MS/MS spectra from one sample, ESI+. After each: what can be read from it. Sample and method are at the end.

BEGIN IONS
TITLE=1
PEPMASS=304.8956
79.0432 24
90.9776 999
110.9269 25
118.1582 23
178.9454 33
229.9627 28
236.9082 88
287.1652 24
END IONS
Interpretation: Likely inorganic or metal-containing ion. This scan alone may not settle the call. Confidence 0.78. Eluted at 13.9 min. CE 25.

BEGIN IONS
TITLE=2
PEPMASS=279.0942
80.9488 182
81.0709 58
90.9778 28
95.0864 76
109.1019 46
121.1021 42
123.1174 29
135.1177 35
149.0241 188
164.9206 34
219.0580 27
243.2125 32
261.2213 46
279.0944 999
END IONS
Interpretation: Ion formula probably C18H16OP+. This scan alone may not settle the call. The spectrum may be mixed. Eluted at 13.9 min. CE 25.

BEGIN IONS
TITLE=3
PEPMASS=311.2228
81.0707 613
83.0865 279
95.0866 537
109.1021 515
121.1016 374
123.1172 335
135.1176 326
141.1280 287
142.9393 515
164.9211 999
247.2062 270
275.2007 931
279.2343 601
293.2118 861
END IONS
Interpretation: Composition C18H31O4+; not identified further. Confidence 0.97. The spectrum may be mixed. Eluted at 13.9 min. CE 25.
Annotated peaks: m/z 141.1280 C9H17O+; m/z 135.1176 C10H15+; m/z 123.1172 C9H15+; m/z 121.1016 C9H13+; m/z 109.1021 C8H13+; m/z 95.0866 C7H11+; m/z 83.0865 C6H11+; m/z 81.0707 C6H9+

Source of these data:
Source: Mus musculus
Acquired on: Thermo Q Exactive Plus Orbitrap
Time: 16 weeks
Treatment: high-fat diet
Genotype: LBP overexpression knock-in (LBP KI/KI)
Method: positive mode, reversed phase C18
Material: liver
Run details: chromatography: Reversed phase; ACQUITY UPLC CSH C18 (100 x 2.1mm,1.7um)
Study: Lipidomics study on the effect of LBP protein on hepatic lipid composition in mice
